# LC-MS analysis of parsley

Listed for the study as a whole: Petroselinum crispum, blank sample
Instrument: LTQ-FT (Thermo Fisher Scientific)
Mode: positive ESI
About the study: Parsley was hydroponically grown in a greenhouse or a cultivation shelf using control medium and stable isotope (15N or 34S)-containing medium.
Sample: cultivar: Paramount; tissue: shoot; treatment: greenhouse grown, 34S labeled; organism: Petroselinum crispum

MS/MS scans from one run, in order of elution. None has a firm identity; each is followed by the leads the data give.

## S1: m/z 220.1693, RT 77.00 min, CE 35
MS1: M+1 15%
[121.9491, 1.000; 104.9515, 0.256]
Composition C14H22NO+; not identified further. This scan alone may not settle the call. Much of the strong signal is not assigned to this ion.

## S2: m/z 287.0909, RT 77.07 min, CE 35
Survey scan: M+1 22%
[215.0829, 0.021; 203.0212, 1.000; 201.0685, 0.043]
Composition C16H15O5+; not identified further. This scan alone may not settle the call. Much of the strong signal is not assigned to this ion.

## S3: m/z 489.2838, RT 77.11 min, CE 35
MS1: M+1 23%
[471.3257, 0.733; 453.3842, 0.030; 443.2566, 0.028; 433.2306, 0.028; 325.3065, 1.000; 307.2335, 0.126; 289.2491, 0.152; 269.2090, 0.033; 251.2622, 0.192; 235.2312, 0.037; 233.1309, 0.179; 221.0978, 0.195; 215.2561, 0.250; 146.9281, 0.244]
Tentative composition C28H41O7+. This scan alone may not settle the call. Much of the strong signal is not assigned to this ion.

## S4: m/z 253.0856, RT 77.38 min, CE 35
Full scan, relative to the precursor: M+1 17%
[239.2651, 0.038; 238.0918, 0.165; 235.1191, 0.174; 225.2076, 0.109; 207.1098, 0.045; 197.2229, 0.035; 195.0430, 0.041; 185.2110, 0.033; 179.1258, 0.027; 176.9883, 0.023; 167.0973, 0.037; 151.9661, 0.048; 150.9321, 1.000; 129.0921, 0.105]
Tentative composition C16H13O3+. This scan alone may not settle the call. Much of the strong signal is not assigned to this ion.

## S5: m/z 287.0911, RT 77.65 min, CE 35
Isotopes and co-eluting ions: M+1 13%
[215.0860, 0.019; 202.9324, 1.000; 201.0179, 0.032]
Composition C16H15O5+; not identified further. This scan alone may not settle the call. Much of the strong signal is not assigned to this ion.

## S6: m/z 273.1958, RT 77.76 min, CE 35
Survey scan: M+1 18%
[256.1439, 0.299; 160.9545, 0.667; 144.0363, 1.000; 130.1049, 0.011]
Composition C17H25N2O+; not identified further. This scan alone may not settle the call. Much of the strong signal is not assigned to this ion.

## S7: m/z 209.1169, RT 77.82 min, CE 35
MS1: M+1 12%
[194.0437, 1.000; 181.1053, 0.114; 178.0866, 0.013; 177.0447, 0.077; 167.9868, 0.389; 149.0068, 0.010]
Composition C12H17O3+; not identified further. This scan alone may not settle the call. Much of the strong signal is not assigned to this ion.

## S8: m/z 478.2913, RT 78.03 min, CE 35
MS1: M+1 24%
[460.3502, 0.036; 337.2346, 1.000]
Composition C23H45NO7P+; not identified further. This scan alone may not settle the call.

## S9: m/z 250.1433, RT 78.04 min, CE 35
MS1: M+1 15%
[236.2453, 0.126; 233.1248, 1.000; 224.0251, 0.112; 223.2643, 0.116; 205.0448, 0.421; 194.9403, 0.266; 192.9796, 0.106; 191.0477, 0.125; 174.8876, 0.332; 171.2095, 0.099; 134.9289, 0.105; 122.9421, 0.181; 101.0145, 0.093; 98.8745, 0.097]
Composition C14H20NO3+; not identified further. This ion alone may not settle the call. Much of the strong signal is not assigned to this ion.

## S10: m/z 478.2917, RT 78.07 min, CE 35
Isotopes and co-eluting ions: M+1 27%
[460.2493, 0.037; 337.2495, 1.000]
Tentative composition C23H45NO7P+. This scan alone may not settle the call. Confidence 0.71.
Fragment ions: m/z 337.2495 C17H38O4P+

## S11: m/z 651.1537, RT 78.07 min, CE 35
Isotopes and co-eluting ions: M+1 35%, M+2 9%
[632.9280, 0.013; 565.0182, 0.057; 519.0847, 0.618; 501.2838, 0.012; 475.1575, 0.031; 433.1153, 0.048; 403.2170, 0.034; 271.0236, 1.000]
Ranked ion formulas (unconfirmed): C33H33O10P2+ (score 0.36, explains 84%).

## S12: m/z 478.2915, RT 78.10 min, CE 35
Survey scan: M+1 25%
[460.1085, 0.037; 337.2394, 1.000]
Tentative composition C23H45NO7P+. This scan alone may not settle the call.

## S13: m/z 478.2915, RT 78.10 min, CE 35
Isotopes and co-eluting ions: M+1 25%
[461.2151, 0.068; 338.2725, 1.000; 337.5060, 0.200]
Composition C23H45NO7P+; not identified further. Likely class: Glycerophospholipids. This scan alone may not settle the call. Confidence 0.97.

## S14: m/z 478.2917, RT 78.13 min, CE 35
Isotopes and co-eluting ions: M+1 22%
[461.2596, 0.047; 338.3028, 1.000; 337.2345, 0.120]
Tentative composition C23H45NO7P+. This scan alone may not settle the call.

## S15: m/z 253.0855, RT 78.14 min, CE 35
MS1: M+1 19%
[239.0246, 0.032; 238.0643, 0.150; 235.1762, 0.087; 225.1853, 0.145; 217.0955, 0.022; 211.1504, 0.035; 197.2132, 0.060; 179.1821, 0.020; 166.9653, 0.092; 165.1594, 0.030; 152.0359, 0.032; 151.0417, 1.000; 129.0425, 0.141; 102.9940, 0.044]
Tentative composition C16H13O3+. Much of the strong signal is not assigned to this ion.
